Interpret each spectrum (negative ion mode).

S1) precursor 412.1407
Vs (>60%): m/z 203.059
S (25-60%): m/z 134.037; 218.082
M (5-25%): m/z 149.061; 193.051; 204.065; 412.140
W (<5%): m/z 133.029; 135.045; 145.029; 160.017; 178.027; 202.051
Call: Formula candidates: C22H22NO7- 0.84. Top candidate: [M-H]- of C22H23NO7. Under C22H22NO7-: assigned ions: 218.082 C12H12NO3-, 204.065 C11H10NO3-, 202.051 C11H8NO3-, 193.051 C10H9O4-, 149.061 C9H9O2-, 145.029 C9H5O2-, 133.029 C8H5O2-. CE 27.5.

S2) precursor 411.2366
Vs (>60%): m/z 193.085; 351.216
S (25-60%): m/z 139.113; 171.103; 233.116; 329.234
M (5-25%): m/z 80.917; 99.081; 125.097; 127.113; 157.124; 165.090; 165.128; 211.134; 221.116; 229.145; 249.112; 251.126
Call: Neutral losses: C2H4O2 to 351.216. Low-mass fragments fit 171.103 C9H15O3-, 165.128 C11H17O-, 157.124 C9H17O2-, 139.113 C9H15O-, 127.113 C8H15O-, 125.097 C8H13O-, 99.081 C6H11O-. CE 27.5.

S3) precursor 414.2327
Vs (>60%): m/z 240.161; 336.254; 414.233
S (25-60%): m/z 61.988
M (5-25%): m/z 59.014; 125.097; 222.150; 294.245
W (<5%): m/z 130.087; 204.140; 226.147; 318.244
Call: Low-mass fragments fit 125.097 C8H13O-, 59.014 C2H3O2-. Formula candidates: C21H36NO5S- 0.23. CE 27.5.

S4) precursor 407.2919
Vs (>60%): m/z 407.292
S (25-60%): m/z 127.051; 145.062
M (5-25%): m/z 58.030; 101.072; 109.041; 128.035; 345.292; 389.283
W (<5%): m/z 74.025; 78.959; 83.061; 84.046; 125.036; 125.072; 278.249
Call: Ion C23H39N2O4-, likely [M-H]- of C23H40N2O4; structure open. Likely class: Carboxylic acids and derivatives. CE 27.5.
Peaks: 407.292: C23H39N2O4- precursor | 345.292: C22H37N2O- (loss of CH2O3) | 278.249: C18H32NO- | 145.062: C5H9N2O3- | 128.035: C5H6NO3- | 127.051: C5H7N2O2- | 125.072: C6H9N2O- | 125.036: C5H5N2O2- | 109.041: C5H5N2O- | 101.072: C4H9N2O- | 84.046: C4H6NO- | 83.061: C4H7N2- | 74.025: C2H4NO2- | 58.030: C2H4NO-

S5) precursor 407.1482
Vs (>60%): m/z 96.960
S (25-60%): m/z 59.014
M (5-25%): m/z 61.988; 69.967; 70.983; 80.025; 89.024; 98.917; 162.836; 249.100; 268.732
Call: Low-mass fragments fit 89.024 C3H5O3-, 59.014 C2H3O2-. CE 27.5.

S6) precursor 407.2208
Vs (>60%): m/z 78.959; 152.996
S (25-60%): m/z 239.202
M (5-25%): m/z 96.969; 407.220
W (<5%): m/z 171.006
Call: A weak lead: LPA 16:1, C19H37O7P, [M-H]-. CE 27.5.
Peaks: 407.220: C19H36O7P- precursor | 239.202: C15H27O2- | 152.996: C3H6O5P- | 96.969: H2O4P- | 78.959: O3P-

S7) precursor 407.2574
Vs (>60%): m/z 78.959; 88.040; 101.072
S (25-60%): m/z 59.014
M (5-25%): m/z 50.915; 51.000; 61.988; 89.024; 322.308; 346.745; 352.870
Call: Low-mass fragments fit 101.072 C4H9N2O-, 89.024 C3H5O3-, 88.040 C3H6NO2-, 59.014 C2H3O2-. CE 27.5.

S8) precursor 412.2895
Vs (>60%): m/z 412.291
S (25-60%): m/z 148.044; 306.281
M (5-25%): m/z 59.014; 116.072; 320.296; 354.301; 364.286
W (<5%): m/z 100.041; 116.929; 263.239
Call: A weak lead: FA 18:1 amide of methionine, C23H43NO3S, [M-H]-. CE 27.5.
Peaks: 412.291: C23H42NO3S- precursor | 364.286: C22H38NO3- (loss of CH4S) | 354.301: C21H40NO3- (loss of C2H2S) | 320.296: C21H38NO- (loss of C2H4O2S) | 306.281: C20H36NO- | 148.044: C5H10NO2S- | 116.072: C5H10NO2- | 100.041: C4H6NO2- | 59.014: C2H3O2-

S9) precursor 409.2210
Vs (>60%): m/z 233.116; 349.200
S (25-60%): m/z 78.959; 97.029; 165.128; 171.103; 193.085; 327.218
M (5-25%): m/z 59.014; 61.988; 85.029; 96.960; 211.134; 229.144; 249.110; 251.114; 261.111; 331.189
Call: Neutral losses: C2H4O2 to 349.200. Low-mass fragments fit 171.103 C9H15O3-, 165.128 C11H17O-, 97.029 C5H5O2-, 85.029 C4H5O2-, 59.014 C2H3O2-. CE 27.5.

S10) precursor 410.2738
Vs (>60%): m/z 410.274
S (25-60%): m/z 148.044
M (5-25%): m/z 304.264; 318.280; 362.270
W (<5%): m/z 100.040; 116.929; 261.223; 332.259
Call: Likely the lipid FA 18:2 amide of methionine (C23H41NO3S, [M-H]-). CE 27.5.
Peaks: 410.274: C23H40NO3S- precursor | 362.270: C22H36NO3- (loss of CH4S) | 318.280: C21H36NO- (loss of C2H4O2S) | 304.264: C20H34NO- | 261.223: C18H29O- | 148.044: C5H10NO2S- | 100.040: C4H6NO2-

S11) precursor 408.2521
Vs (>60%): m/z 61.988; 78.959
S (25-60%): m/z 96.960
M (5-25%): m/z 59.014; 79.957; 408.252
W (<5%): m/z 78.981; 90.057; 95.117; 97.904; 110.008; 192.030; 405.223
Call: Ion formula probably C19H39NO6P-. CE 27.5.
Peaks: 408.252: C19H39NO6P- precursor | 78.959: O3P- | 59.014: C2H3O2-

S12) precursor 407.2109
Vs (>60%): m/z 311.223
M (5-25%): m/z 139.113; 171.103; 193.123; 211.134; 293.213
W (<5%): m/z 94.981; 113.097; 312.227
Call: Low-mass fragments fit 171.103 C9H15O3-, 139.113 C9H15O-. Formula candidates: C19H35O7S- 0.29. CE 27.5.

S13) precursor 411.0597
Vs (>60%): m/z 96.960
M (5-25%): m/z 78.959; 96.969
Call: Ion formula probably C14H19O12S-. CE 27.5.
Peaks: 96.960: HO4S-

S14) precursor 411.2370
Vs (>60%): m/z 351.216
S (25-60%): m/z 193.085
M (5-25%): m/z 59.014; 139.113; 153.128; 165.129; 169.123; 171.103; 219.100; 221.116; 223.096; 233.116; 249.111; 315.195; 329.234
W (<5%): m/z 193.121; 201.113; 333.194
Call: Neutral losses: C2H4O2 to 351.216. Low-mass fragments fit 171.103 C9H15O3-, 169.123 C10H17O2-, 165.129 C11H17O-, 153.128 C10H17O-, 139.113 C9H15O-, 59.014 C2H3O2-. CE 27.5.

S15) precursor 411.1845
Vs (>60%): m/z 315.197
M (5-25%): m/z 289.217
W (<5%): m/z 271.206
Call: Formula candidates: C21H31O6S- 0.48. CE 27.5.

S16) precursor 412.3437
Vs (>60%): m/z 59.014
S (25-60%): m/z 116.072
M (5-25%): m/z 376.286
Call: Formula candidates: C24H46NO4- 0.80. Top candidate: [M-H]- of C24H47NO4. Under C24H46NO4-: assigned ions: 116.072 C5H10NO2-, 59.014 C2H3O2-. CE 27.5.

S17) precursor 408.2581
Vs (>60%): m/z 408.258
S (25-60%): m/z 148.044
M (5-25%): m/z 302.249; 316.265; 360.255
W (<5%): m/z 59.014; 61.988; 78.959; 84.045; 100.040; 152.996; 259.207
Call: A weak lead: FA 18:3 amide of methionine, C23H39NO3S, [M-H]-. CE 27.5.
Peaks: 408.258: C23H38NO3S- precursor | 360.255: C22H34NO3- (loss of CH4S) | 316.265: C21H34NO- (loss of C2H4O2S) | 302.249: C20H32NO- | 148.044: C5H10NO2S- | 59.014: C2H3O2-

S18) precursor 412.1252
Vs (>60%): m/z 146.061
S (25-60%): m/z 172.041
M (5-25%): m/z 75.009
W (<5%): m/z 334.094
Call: Ion formula probably C18H22NO10-. CE 27.5.
Peaks: 172.041: C10H6NO2- | 146.061: C9H8NO- | 75.009: C2H3O3-

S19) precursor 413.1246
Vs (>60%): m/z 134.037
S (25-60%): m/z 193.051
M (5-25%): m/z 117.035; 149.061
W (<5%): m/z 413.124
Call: Ion formula probably C22H21O8-. Likely class: Cinnamic acids and derivatives. CE 27.5.
Peaks: 413.124: C22H21O8- precursor | 193.051: C10H9O4- | 149.061: C9H9O2- | 134.037: C8H6O2-• | 117.035: C8H5O-
Ranked candidates for C22H22O8 [M-H]-: COc1cc(C=CC(=O)O)ccc1OCCOc1ccc(C=CC(=O)O)cc1OC, p=0.15 | other, p=0.85

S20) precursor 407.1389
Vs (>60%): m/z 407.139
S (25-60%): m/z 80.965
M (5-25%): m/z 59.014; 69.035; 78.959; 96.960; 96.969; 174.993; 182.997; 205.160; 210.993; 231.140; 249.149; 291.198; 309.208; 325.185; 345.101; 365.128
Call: Neutral losses: C2H2O to 365.128. Low-mass fragments fit 69.035 C4H5O-, 59.014 C2H3O2-. CE 27.5.

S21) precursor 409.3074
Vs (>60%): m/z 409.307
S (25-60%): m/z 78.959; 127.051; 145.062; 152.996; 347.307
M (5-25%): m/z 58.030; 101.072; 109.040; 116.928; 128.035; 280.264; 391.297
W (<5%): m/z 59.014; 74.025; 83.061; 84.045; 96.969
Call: The ion is C23H41N2O4-. CE 27.5.
Peaks: 409.307: C23H41N2O4- precursor | 391.297: C23H39N2O3- (loss of H2O) | 347.307: C22H39N2O- (loss of CH2O3) | 280.264: C18H34NO- | 145.062: C5H9N2O3- | 128.035: C5H6NO3- | 127.051: C5H7N2O2- | 109.040: C5H5N2O- | 101.072: C4H9N2O- | 84.045: C4H6NO- | 58.030: C2H4NO-

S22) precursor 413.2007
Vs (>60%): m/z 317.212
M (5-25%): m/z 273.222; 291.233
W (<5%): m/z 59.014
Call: Formula candidates: C21H33O6S- 0.73. Top candidate: [M-H]- of C21H34O6S. Under C21H33O6S-: fragments: 317.212 C20H29O3-, 291.233 C19H31O2-, 273.222 C19H29O-. CE 27.5.

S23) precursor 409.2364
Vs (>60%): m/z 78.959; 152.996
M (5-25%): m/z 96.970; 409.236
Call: Likely the lipid LPA 16:0 (C19H39O7P, [M-H]-). CE 27.5.
Peaks: 409.236: C19H38O7P- precursor | 152.996: C3H6O5P- | 96.970: H2O4P- | 78.959: O3P-

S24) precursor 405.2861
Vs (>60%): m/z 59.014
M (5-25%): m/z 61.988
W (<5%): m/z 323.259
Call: Ion formula probably C21H41O7-. CE 27.5.
Peaks: 323.259: C20H35O3- (loss of CH6O4) | 59.014: C2H3O2-

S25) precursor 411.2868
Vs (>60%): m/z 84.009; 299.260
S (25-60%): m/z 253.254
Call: Formula candidates: C22H39N2O5- 0.79. Under C22H39N2O5-: main product ions: 299.260 C18H35O3-, 253.254 C17H33O-, 84.009 C3H2NO2-. CE 27.5.

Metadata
Source given for the study: Zea mays
Acquired on: Q Exactive
Title: Reference metabolome of Zea mays, several tissues, redundant spectra removed
